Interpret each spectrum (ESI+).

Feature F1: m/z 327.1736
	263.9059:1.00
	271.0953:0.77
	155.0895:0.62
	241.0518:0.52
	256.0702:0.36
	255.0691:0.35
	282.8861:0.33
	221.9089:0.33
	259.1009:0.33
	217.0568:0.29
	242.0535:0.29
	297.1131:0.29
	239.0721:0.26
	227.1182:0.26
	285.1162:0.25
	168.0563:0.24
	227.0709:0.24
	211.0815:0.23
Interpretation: No confident formula. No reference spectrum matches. It comes off at 900 s.

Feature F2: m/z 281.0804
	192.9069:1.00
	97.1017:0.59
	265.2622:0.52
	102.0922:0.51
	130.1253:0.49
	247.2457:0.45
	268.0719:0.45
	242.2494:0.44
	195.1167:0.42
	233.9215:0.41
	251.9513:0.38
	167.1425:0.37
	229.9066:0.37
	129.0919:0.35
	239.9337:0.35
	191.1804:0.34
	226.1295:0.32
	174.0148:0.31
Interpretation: Ion formula probably C15H14NaO4+. This ion alone may not settle the call. Some main peaks are unassigned, so the spectrum may be mixed. It comes off at 616 s.

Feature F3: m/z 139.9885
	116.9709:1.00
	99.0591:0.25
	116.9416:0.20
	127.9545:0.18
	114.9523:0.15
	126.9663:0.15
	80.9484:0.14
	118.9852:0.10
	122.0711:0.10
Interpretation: Reads as inorganic or metal-containing ion. It comes off at 762 s.

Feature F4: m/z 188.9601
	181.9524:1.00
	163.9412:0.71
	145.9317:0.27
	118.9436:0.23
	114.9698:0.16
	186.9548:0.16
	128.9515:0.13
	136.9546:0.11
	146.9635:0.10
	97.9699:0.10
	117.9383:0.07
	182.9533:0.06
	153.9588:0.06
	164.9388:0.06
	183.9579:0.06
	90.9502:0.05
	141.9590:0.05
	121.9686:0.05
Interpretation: Reads as inorganic or metal-containing ion. It comes off at 901 s.

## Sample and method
Organism: Citrus sinensis
MS platform: maXis 4G
Preparation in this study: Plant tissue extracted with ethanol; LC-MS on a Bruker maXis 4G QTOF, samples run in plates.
Strain: Hamlin
Material: Roots
Hlb disease rating: 3
Genotype: rootstock: Swingle
Project: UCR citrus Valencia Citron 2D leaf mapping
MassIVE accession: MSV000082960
